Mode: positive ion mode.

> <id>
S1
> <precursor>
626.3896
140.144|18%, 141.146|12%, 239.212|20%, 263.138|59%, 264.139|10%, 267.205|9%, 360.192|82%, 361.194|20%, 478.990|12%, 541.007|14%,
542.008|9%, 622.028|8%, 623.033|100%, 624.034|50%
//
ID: Ion formula probably C34H52N5O6+. Observed at 378 s.

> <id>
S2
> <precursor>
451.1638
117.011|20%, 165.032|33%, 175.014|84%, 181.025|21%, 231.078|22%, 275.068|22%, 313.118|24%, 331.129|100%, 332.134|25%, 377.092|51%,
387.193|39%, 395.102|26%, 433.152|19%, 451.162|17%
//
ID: Ion formula probably C19H33O8P2+. (p = 0.61). Observed at 381 s.
Peak assignments: m/z 451.162 C19H33O8P2+ precursor; m/z 433.152 C19H31O7P2+; m/z 395.102 C15H25O8P2+; m/z 377.092 C15H23O7P2+; m/z 313.118 C15H22O5P+; m/z 231.078 C10H16O4P+; m/z 181.025 C5H10O5P+; m/z 175.014 C6H8O4P+; m/z 165.032 C5H10O4P+

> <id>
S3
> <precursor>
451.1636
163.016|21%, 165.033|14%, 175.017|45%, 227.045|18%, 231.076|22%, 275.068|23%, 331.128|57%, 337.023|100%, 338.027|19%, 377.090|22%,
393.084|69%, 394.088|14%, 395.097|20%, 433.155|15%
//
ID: Precursor loses H2O to 433.155. Tentative formulas, best first: C23H23N4O6+ (score 0.16, explains 97%). Observed at 383 s.

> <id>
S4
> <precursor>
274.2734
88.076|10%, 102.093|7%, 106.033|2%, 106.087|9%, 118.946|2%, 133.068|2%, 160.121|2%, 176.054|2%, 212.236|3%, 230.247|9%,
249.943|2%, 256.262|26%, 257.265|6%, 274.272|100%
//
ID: Ion C16H36NO2+, likely [M+H]+ of C16H35NO2; structure open. (p = 0.82). Observed at 385 s.
Candidates, with the chance of each: Lauryldiethanolamine, CCCCCCCCCCCCN(CCO)CCO as [M+H]+: 0.35; Palmitic acid, CCCCCCCCCCCCCCCC(=O)O as [M+NH4]+: 0.14; something else: 0.51
Peak assignments: m/z 274.272 C16H36NO2+ precursor; m/z 256.262 C16H34NO+; m/z 230.247 C14H32NO+; m/z 212.236 C14H30N+; m/z 106.087 C4H12NO2+; m/z 102.093 C5H12NO+; m/z 88.076 C4H10NO+

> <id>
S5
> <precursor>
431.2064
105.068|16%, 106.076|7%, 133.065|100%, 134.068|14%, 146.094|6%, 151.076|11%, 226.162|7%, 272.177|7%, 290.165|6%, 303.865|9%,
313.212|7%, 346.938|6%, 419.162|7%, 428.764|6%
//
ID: Ion formula probably C24H31O7+. A better scan would help confirm this. (p = 0.83). Observed at 414 s.
Peak assignments: m/z 151.076 C9H11O2+; m/z 133.065 C9H9O+

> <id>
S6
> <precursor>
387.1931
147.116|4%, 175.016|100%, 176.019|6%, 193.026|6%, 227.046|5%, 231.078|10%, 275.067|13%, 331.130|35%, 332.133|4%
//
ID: Ion formula probably C19H32O6P+. (p = 0.66). Observed at 417 s.
Candidates for C19H31O6P [M+H]+, with the chance of each: CC(C)(C)c1ccc(OP2(=O)OCC(CO)(CO)CO2)c(C(C)(C)C)c1 (in silico): 0.18; something else: 0.82
Peak assignments: m/z 331.130 C15H24O6P+; m/z 275.067 C11H16O6P+; m/z 231.078 C10H16O4P+; m/z 227.046 C10H12O4P+; m/z 193.026 C6H10O5P+; m/z 175.016 C6H8O4P+; m/z 147.116 C11H15+

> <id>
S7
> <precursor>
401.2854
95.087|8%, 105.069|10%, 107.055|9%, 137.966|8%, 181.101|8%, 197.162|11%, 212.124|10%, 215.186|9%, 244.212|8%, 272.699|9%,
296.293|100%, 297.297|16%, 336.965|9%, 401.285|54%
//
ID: Fragments with one fitting formula: 95.087 C7H11+. Observed at 450 s.

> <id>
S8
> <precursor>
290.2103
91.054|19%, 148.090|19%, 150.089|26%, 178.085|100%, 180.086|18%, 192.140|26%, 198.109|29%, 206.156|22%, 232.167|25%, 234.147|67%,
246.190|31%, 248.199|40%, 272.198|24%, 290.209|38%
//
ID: Ion formula probably C18H28NO2+. A better scan would help confirm this. Observed at 453 s.

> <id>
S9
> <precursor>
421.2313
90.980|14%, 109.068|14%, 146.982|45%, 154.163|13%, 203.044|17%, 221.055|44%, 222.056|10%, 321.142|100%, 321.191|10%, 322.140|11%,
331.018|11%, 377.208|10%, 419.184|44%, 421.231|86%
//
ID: [M+Na]+ of C18H39O7P; best candidate, uncertain: Tri(butoxyethyl)phosphate, CCCCOCCOP(=O)(OCCOCCCC)OCCOCCCC. Class: Organic phosphoric acids and derivatives. (p = 0.58). Observed at 465 s.
Candidates for C18H39O7P [M+Na]+, with the chance of each: Tri(butoxyethyl)phosphate, CCCCOCCOP(=O)(OCCOCCCC)OCCOCCCC: 0.64; something else: 0.36
Peak assignments: m/z 421.231 C18H39NaO7P+ precursor; m/z 321.142 C12H27NaO6P+; m/z 203.044 C6H13NaO4P+; m/z 146.982 C2H5NaO4P+

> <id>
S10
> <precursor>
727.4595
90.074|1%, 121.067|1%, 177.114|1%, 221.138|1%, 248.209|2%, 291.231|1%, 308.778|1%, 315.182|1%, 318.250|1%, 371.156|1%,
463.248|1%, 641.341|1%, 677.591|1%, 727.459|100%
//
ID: Ion formula probably C37H68NaO12+. This ion alone may not settle the call. Observed at 473 s.

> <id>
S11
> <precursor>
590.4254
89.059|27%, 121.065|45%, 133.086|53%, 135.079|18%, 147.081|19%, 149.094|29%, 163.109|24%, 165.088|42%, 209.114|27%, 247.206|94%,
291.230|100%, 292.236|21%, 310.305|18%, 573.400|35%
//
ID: [M+NH4]+ of C31H56O9; a weak lead is CCCCCCCCCc1ccc(OCCOCCOCCOCCOCCOCCOCCOCCO)cc1 or something close to it. Class: Benzene and substituted derivatives. (p = 0.52). Observed at 477 s.
Candidates for C31H56O9 [M+NH4]+, with the chance of each: CCCCCCC(C)(C)c1ccc(OCCOCCOCCOCCOCCOCCOCCOCCO)cc1: 0.19; CCCCCCCCCc1ccc(OCCOCCOCCOCCOCCOCCOCCOCCO)cc1: 0.19; something else: 0.62
Peak assignments: m/z 573.400 C31H57O9+; m/z 291.230 C19H31O2+; m/z 247.206 C17H27O+; m/z 147.081 C10H11O+; m/z 135.079 C9H11O+; m/z 121.065 C8H9O+

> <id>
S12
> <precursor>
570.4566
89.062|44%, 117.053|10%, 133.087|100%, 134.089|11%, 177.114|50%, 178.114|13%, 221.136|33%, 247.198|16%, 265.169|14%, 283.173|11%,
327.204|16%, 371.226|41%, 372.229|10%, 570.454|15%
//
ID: Ion formula probably C29H64NO9+. (p = 0.58). Observed at 492 s.
Candidates for C29H60O9 [M+NH4]+, with the chance of each: CCCCCCCCCCCCCOCCOCCOCCOCCOCCOCCOCCOCCO: 0.20; CC(C)CCCCCCCCCCOCCOCCOCCOCCOCCOCCOCCOCCO: 0.08; something else: 0.72
Peak assignments: m/z 570.454 C29H64NO9+ precursor; m/z 371.226 C16H35O9+; m/z 327.204 C14H31O8+; m/z 221.136 C17H17+; m/z 177.114 C8H17O4+; m/z 133.087 C6H13O3+; m/z 117.053 C5H9O3+

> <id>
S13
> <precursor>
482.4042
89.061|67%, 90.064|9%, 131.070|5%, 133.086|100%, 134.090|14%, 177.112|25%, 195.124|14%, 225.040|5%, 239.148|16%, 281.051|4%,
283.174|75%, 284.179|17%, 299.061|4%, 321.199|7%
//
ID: Ion C25H56NO7+, likely [M+NH4]+ of C25H52O7; structure open. (p = 0.78). Observed at 493 s.
Candidates for C25H52O7 [M+NH4]+, with the chance of each: CCCCCCCCCCCCCOCCOCCOCCOCCOCCOCCO: 0.13; CCCCCCCCCCCC(C)OCCOCCOCCOCCOCCOCCO (in silico): 0.07; something else: 0.80
Peak assignments: m/z 283.174 C12H27O7+; m/z 239.148 C10H23O6+; m/z 195.124 C8H19O5+; m/z 131.070 C6H11O3+

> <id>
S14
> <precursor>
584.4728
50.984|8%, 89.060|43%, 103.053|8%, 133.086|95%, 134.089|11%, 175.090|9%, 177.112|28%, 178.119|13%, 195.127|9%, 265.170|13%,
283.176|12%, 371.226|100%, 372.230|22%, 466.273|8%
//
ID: [M+NH4]+ of C30H62O9; a weak lead is CCCCCCCCCCCCCCOCCOCCOCCOCCOCCOCCOCCOCCO or something close to it. (p = 0.68). Observed at 503 s.
Candidates for C30H62O9 [M+NH4]+, with the chance of each: CCCCCCCCCCCCCCOCCOCCOCCOCCOCCOCCOCCOCCO: 0.68; something else: 0.32
Peak assignments: m/z 371.226 C16H35O9+; m/z 283.176 C12H27O7+; m/z 177.112 C8H17O4+; m/z 133.086 C6H13O3+; m/z 103.053 C8H7+; m/z 89.060 C4H9O2+

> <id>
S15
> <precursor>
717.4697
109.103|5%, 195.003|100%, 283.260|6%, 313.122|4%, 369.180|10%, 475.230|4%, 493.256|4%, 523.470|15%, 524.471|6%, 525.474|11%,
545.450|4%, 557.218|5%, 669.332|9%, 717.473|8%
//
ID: Ion formula probably C36H71NaO10P+. (p = 0.58). Observed at 512 s.
Peak assignments: m/z 717.473 C36H71NaO10P+ precursor; m/z 195.003 C3H9NaO6P+; m/z 109.103 C8H13+

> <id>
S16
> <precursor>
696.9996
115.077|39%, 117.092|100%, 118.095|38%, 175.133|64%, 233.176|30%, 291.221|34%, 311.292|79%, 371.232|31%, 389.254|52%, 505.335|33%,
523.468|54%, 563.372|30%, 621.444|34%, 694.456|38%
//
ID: No annotation. Observed at 534 s.

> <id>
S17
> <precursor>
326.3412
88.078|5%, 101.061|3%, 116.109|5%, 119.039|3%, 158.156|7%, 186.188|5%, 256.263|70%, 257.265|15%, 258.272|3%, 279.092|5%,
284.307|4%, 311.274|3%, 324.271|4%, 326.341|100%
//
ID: [M+H]+ of C21H43NO; probably amylamine-C16:0, CCCCCCCCCCCCCCCC(=O)NCCCCC or a near isomer. (p = 0.75). Observed at 535 s.
Peak assignments: m/z 326.341 C21H44NO+ precursor; m/z 256.263 C16H34NO+; m/z 186.188 C11H24NO+; m/z 158.156 C9H20NO+; m/z 116.109 C6H14NO+; m/z 88.078 C4H10NO+

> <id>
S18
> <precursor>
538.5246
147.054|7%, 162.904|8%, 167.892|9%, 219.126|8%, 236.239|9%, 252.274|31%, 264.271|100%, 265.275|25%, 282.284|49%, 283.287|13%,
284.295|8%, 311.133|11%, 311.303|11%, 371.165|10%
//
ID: Tentatively the lipid Cer 34:1;O2 (C34H67NO3, [M+H]+). Observed at 552 s.

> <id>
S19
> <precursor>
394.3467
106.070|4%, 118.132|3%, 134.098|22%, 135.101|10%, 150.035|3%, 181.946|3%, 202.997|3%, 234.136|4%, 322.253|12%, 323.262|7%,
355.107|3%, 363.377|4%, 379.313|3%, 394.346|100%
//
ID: [M+H]+ of C28H43N; a weak lead is DODPA, CC(C)(C)CC(C)(C)c1ccc(Nc2ccc(C(C)(C)CC(C)(C)C)cc2)cc1 or something close to it. Observed at 568 s.

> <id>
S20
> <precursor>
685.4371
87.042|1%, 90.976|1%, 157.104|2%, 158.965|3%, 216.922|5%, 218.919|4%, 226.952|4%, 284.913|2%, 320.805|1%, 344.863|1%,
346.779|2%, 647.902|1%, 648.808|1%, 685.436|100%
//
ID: The ion is C42H63NaO4P+. This ion alone may not settle the call. Observed at 598 s.

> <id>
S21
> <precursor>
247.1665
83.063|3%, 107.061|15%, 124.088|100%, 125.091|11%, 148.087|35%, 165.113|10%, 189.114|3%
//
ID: Ion formula probably C12H19N6+. (p = 0.74). Observed at 599 s.
Peak assignments: m/z 165.113 C8H13N4+; m/z 148.087 C8H10N3+; m/z 124.088 C6H10N3+; m/z 107.061 C6H7N2+

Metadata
MS platform: maxis
Preparation in this study: Untargeted reversed-phase C18 HRLC-MS/MS on a Bruker maxis instrument.
This injection: run type: medium control; medium: RPMI
Project: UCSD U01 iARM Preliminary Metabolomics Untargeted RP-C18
